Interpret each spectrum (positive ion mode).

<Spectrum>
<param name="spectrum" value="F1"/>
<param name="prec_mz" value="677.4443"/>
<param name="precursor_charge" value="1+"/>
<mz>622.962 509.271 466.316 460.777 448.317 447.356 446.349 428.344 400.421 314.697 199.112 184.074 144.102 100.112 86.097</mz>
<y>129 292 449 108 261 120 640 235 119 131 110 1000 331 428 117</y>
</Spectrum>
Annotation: Small ions: 144.102 C7H14NO2+, 100.112 C6H14N+, 86.097 C5H12N+. Retention time: 19.9 min.

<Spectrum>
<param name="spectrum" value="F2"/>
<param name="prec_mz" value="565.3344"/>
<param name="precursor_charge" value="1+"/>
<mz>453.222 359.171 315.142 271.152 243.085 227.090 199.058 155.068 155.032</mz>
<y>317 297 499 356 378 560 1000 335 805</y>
<label>"" "C17H27O8+" "C13H24NaO7+" "C12H24NaO5+" "" "C9H16NaO5+" "C7H12NaO5+" "C6H12NaO3+" "C5H8NaO4+"</label>
</Spectrum>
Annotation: Ion C29H50NaO9+, likely [M+Na]+ of C29H50O9; structure open. A better scan would help confirm this. Confidence 0.83. Retention time: 19.7 min.

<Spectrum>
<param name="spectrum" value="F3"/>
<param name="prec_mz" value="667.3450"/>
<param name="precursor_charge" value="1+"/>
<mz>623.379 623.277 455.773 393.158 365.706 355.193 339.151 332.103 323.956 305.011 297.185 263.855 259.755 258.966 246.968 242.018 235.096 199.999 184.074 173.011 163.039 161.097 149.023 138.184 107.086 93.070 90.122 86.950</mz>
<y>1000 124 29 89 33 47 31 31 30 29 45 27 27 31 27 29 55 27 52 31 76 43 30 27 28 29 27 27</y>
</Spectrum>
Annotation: Tentative composition C36H52NaO10+. A better scan would help confirm this. Retention time: 19.8 min.

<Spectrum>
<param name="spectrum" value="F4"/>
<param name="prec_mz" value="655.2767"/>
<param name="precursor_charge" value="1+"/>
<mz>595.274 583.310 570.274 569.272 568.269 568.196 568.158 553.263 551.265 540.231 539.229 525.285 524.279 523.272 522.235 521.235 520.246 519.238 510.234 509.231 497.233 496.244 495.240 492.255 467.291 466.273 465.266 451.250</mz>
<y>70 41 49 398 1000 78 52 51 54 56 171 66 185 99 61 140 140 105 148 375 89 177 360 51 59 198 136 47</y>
<label>"" "" "" "" "C35H38NO6+ loss of CHN3O2" "C33H30NO8+ loss of C3H9N3" "" "" "" "" "C31H31N4O5+" "C32H37N4O3+" "" "" "" "C35H29N4O+" "" "" "" "C31H31N3O4+•" "" "" "" "C33H34NO3+" "" "C30H34N4O+•" "C30H33N4O+" "C29H31N4O+"</label>
</Spectrum>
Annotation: Tentative composition C36H39N4O8+. A better scan would help confirm this. Confidence 0.72. Retention time: 19.9 min.

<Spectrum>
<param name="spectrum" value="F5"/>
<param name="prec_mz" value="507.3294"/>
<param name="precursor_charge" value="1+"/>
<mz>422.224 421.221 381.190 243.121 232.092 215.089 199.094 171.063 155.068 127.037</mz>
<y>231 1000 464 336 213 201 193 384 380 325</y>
<label>"" "C21H34NaO7+ loss of C6H14" "C18H30NaO7+" "C10H20NaO5+" "" "C8H16NaO5+" "C8H16NaO4+" "C6H12NaO4+" "C6H12NaO3+" "C4H8NaO3+"</label>
</Spectrum>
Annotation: Ion C27H48NaO7+, likely [M+Na]+ of C27H48O7; structure open. Confidence 0.82. Retention time: 19.5 min.
Chance of each structure for C27H48O7 [M+Na]+: CCCCCCC(C)(C)c1ccc(OCCOCCOCCOCCOCCOCCO)cc1, p=19% | CCC(C)(CC(C)(C)C)c1ccc(OCCOCCOCCOCCOCCOCCO)cc1 (in silico), p=4% | CCCCCC(C)(CC)c1ccc(OCCOCCOCCOCCOCCOCCO)cc1, p=3% | CCC(C)(C)CC(C)(C)c1ccc(OCCOCCOCCOCCOCCOCCO)cc1 (in silico), p=3% | other, p=71%

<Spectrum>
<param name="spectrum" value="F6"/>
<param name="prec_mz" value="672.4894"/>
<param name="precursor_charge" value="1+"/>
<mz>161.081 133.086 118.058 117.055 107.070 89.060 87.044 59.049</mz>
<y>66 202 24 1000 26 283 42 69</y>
<label>"C7H13O4+" "C6H13O3+" "" "C5H9O3+" "" "C4H9O2+" "C4H7O2+" "C3H7O+"</label>
</Spectrum>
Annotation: Tentatively CCCCCCCCCCCCOCCOCCOCCOCCOCCOCCOCCOCCOCCOCC(=O)OC or a related isomer (C33H66O12, [M+NH4]+). Likely class: Carboxylic acids and derivatives. Confidence 0.69. Retention time: 19.9 min.
Chance of each structure for C33H66O12 [M+NH4]+: CCCCCCCCCCCCOCCOCCOCCOCCOCCOCCOCCOCCOCCOCC(=O)OC, p=69% | other, p=31%

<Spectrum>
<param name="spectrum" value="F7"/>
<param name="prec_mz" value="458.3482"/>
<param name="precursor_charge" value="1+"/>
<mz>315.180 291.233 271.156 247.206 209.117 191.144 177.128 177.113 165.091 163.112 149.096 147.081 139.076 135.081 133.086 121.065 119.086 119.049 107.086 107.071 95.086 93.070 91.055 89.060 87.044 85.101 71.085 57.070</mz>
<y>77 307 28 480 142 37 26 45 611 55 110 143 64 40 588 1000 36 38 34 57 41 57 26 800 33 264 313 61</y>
<label>"C16H27O6+" "" "" "C17H27O+" "C12H17O3+" "" "" "" "C10H13O2+" "C11H15O+" "C10H13O+" "C10H11O+" "C8H11O2+" "C9H11O+" "" "C8H9O+" "" "" "" "C4H11O3+" "C7H11+" "C7H9+" "" "" "" "C6H13+" "C5H11+" "C4H9+"</label>
</Spectrum>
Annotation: Tentatively CCCCCCCCCc1ccc(OCCOCCOCCOCCOCCO)cc1 or a related isomer (C25H44O6, [M+NH4]+). Likely class: Benzene and substituted derivatives. Confidence 0.51. Retention time: 19.5 min.
Chance of each structure for C25H44O6 [M+NH4]+: CCCCCCC(C)(C)c1ccc(OCCOCCOCCOCCOCCO)cc1, p=28% | CCCCCCCCCc1ccc(OCCOCCOCCOCCOCCO)cc1, p=14% | other, p=58%

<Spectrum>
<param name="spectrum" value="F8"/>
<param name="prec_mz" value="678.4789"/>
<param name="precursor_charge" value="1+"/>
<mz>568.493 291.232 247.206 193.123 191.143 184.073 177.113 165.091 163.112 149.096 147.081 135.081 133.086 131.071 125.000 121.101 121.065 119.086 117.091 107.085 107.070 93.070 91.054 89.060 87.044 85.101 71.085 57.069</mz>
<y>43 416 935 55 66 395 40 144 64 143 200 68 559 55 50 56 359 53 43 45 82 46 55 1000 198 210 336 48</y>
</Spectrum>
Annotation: Candidate ion formulas, none certain: C35H68NO11+, score 0.62. If right, neutral C35H64O11, [M+NH4]+. If C35H68NO11+: fragments: 291.232 C19H31O2+, 247.206 C17H27O+, 193.123 C12H17O2+, 191.143 C13H19O+, 165.091 C10H13O2+, 163.112 C11H15O+, 149.096 C10H13O+, 147.081 C10H11O+, 135.081 C9H11O+, 133.086 C6H13O3+, 131.071 C6H11O3+, 121.101 C9H13+, 121.065 C8H9O+, 119.086 C9H11+, 117.091 C6H13O2+, 107.085 C8H11+, 107.070 C4H11O3+, 93.070 C7H9+, 91.054 C7H7+, 89.060 C4H9O2+, 87.044 C4H7O2+, 85.101 C6H13+, 71.085 C5H11+, 57.069 C4H9+. Retention time: 19.3 min.

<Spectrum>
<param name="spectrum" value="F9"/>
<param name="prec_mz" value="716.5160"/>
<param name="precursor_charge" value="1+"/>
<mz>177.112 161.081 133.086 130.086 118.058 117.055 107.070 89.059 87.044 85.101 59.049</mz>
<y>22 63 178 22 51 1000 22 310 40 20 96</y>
<label>"" "C7H13O4+" "C6H13O3+" "" "" "C5H9O3+" "" "C4H9O2+" "" "" "C3H7O+"</label>
</Spectrum>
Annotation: Tentatively CCCCCCCCCCCCOCCOCCOCCOCCOCCOCCOCCOCCOCCOCCOCC(=O)OC or a related isomer (C35H70O13, [M+NH4]+). Likely class: Carboxylic acids and derivatives. Confidence 0.64. Retention time: 19.8 min.
Chance of each structure for C35H70O13 [M+NH4]+: CCCCCCCCCCCCOCCOCCOCCOCCOCCOCCOCCOCCOCCOCCOCC(=O)OC, p=64% | other, p=36%

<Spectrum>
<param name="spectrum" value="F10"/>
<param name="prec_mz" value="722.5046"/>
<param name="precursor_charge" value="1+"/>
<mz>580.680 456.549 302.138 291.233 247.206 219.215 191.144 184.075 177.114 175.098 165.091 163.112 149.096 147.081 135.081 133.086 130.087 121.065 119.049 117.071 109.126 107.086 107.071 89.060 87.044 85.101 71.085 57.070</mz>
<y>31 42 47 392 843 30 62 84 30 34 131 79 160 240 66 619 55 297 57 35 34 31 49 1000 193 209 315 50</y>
<label>"" "" "" "C19H31O2+" "C17H27O+" "" "C13H19O+" "" "" "" "C10H13O2+" "C11H15O+" "C10H13O+" "C10H11O+" "C9H11O+" "C6H13O3+" "" "C8H9O+" "C8H7O+" "" "" "" "C4H11O3+" "C4H9O2+" "C4H7O2+" "C6H13+" "C5H11+" "C4H9+"</label>
</Spectrum>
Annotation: Tentatively CCCCCCCCCc1ccc(OCCOCCOCCOCCOCCOCCOCCOCCOCCOCCOCCO)cc1 or a related isomer (C37H68O12, [M+NH4]+). Likely class: Phenol ethers. Confidence 0.52. Retention time: 19.3 min.
Chance of each structure for C37H68O12 [M+NH4]+: CCCCCCCCCc1ccc(OCCOCCOCCOCCOCCOCCOCCOCCOCCOCCOCCO)cc1, p=37% | CCCCCCC(C)(C)c1ccc(OCCOCCOCCOCCOCCOCCOCCOCCOCCOCCOCCO)cc1, p=11% | CCC(C)CCC(CC)c1ccc(OCCOCCOCCOCCOCCOCCOCCOCCOCCOCCOCCO)cc1, p=6% | other, p=46%

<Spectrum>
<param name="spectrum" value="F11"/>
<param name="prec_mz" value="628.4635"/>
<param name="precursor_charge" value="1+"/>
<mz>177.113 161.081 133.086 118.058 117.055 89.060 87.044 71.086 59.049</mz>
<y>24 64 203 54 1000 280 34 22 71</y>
<label>"" "C7H13O4+" "C6H13O3+" "" "C5H9O3+" "C4H9O2+" "" "" "C3H7O+"</label>
</Spectrum>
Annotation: Tentatively CCCCCCCCCCCCOCCOCCOCCOCCOCCOCCOCCOCCOCC(=O)OC or a related isomer (C31H62O11, [M+NH4]+). Likely class: Carboxylic acids and derivatives. Confidence 0.67. Retention time: 19.9 min.
Chance of each structure for C31H62O11 [M+NH4]+: CCCCCCCCCCCCOCCOCCOCCOCCOCCOCCOCCOCCOCC(=O)OC, p=67% | other, p=33%

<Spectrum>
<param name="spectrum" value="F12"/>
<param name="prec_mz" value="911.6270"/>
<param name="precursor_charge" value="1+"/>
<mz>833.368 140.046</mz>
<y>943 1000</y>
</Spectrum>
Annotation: Composition C45H92NaO16+; not identified further. Another ion of the same compound would help confirm this. Retention time: 19.3 min.

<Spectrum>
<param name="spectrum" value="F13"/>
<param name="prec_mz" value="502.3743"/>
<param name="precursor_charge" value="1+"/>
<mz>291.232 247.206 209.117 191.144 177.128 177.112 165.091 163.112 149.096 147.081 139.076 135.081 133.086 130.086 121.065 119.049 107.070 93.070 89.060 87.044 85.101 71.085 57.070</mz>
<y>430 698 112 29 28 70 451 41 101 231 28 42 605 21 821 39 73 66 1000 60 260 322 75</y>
<label>"" "C17H27O+" "C12H17O3+" "" "" "" "C10H13O2+" "C11H15O+" "C10H13O+" "C10H11O+" "" "C9H11O+" "" "" "C8H9O+" "" "C4H11O3+" "C7H9+" "" "C4H7O2+" "C6H13+" "C5H11+" "C4H9+"</label>
</Spectrum>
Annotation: Tentatively CCCCCCCCCc1ccc(OCCOCCOCCOCCOCCOCCO)cc1 or a related isomer (C27H48O7, [M+NH4]+). Likely class: Phenol ethers. Confidence 0.52. Retention time: 19.5 min.
Chance of each structure for C27H48O7 [M+NH4]+: CCCCCCCCCc1ccc(OCCOCCOCCOCCOCCOCCO)cc1, p=41% | CCCCCCC(C)(C)c1ccc(OCCOCCOCCOCCOCCOCCO)cc1, p=15% | CCCCCCCCCc1ccccc1OCCOCCOCCOCCOCCOCCO, p=5% | other, p=39%

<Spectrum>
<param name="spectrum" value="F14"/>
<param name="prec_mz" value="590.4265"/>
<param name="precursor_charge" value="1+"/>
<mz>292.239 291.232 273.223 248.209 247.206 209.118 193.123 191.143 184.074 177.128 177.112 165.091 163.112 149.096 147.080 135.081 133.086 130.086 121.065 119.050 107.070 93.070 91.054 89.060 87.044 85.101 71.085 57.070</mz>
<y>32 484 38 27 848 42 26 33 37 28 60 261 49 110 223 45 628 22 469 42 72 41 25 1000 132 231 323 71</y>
<label>"" "C19H31O2+" "" "" "C17H27O+" "C12H17O3+" "" "" "" "" "" "C10H13O2+" "C11H15O+" "C10H13O+" "C10H11O+" "C9H11O+" "" "" "C8H9O+" "C8H7O+" "C4H11O3+" "C7H9+" "" "" "C4H7O2+" "C6H13+" "C5H11+" "C4H9+"</label>
</Spectrum>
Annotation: Tentatively CCCCCCCCCc1ccc(OCCOCCOCCOCCOCCOCCOCCOCCO)cc1 or a related isomer (C31H56O9, [M+NH4]+). Likely class: Phenol ethers. Confidence 0.52. Retention time: 19.4 min.
Chance of each structure for C31H56O9 [M+NH4]+: CCCCCCCCCc1ccc(OCCOCCOCCOCCOCCOCCOCCOCCO)cc1, p=30% | CCCCCCC(C)(C)c1ccc(OCCOCCOCCOCCOCCOCCOCCOCCO)cc1, p=20% | other, p=50%

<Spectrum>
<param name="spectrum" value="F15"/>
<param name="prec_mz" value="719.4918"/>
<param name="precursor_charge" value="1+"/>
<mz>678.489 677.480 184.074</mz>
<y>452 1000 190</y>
<label>"" "C34H70NaO11+ loss of C2H2O" "C9H12O4+•"</label>
</Spectrum>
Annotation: Tentative composition C36H72NaO12+. Another ion of the same compound would help confirm this. Confidence 0.78. Retention time: 19.6 min.

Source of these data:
Source given for the study: environmental samples
Instrument: Q Exactive
Preparation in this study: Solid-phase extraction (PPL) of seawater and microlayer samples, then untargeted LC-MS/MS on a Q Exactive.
Material: total organic matter
Setting: seaspray mesocosm
Extract: solid-phase extraction (PPL)
Dataset: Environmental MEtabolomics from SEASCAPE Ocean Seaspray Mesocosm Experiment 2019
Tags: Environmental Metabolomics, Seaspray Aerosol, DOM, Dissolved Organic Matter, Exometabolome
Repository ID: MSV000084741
